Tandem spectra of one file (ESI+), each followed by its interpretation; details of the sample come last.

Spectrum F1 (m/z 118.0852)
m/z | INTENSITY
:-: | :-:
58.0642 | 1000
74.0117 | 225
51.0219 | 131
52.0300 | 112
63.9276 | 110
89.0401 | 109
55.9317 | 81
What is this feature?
Best ion formula, uncertain: C5H12NO2+. Likely class: Carboxylic acids and derivatives. RT = 0.7 min.
Fragment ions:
- 58.0642 = C3H8N+
- 51.0219 = C4H3+

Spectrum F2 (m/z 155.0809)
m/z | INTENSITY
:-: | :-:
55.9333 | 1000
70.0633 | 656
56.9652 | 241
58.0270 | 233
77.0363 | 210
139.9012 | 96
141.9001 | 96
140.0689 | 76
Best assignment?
C7H11N2O2+; most likely C7H10N2O2 as [M+H]+. No structure assigned. Much of the strong signal is not assigned to this ion. RT = 0.6 min

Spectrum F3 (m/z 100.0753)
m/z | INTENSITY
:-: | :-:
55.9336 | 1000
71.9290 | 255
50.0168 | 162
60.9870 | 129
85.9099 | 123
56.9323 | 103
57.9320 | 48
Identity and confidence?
Best ion formula, uncertain: C5H10NO+. Much of the strong signal is not assigned to this ion. RT = 0.8 min

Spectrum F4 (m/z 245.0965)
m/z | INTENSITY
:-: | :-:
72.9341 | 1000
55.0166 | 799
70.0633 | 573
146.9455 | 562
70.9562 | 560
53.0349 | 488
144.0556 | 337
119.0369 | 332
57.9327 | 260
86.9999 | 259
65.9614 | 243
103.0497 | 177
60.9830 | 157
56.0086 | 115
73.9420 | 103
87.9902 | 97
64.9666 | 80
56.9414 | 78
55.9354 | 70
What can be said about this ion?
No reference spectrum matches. No confident formula. Low-mass fragments fit 55.0166 C3H3O+. RT = 0.6 min

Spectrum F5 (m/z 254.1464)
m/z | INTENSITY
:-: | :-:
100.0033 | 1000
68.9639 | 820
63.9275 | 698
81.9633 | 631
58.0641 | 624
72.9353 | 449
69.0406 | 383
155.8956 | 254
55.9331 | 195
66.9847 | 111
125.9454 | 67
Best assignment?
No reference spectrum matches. No confident formula. Low-mass fragments fit 58.0641 C3H8N+. RT = 0.6 min

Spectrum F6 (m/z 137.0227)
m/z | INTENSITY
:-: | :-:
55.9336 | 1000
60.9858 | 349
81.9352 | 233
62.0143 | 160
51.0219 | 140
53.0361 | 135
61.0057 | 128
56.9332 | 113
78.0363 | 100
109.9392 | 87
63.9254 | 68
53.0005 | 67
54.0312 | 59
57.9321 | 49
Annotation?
Composition C7H5O3+; not identified further. This scan alone may not settle the call. Much of the strong signal is not assigned to this ion. RT = 0.7 min

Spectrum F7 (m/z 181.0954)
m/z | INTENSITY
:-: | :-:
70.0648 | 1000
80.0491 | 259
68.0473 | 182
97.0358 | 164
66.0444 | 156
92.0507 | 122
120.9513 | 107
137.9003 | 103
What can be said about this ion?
Composition C9H13N2O2+; not identified further. This scan alone may not settle the call. RT = 0.6 min.
Fragment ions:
- 92.0507 = C6H6N+
- 80.0491 = C5H6N+
- 70.0648 = C4H8N+

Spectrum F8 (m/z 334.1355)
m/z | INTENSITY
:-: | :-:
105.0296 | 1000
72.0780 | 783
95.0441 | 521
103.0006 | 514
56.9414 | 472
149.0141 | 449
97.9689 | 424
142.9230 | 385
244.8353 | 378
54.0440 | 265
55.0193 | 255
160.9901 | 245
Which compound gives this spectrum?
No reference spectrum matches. No confident formula. Low-mass fragments fit 103.0006 C3H3O4+, 55.0193 C3H3O+. RT = 0.8 min

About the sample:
Organism: Antarctic bacteria
MS platform: Agilent QTOF
Study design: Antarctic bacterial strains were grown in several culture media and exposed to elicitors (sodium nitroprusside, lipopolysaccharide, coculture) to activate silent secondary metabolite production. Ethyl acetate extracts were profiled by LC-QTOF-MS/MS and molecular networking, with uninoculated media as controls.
Medium: CGA
Treatment: lipopolysaccharide (LPS)
Dataset: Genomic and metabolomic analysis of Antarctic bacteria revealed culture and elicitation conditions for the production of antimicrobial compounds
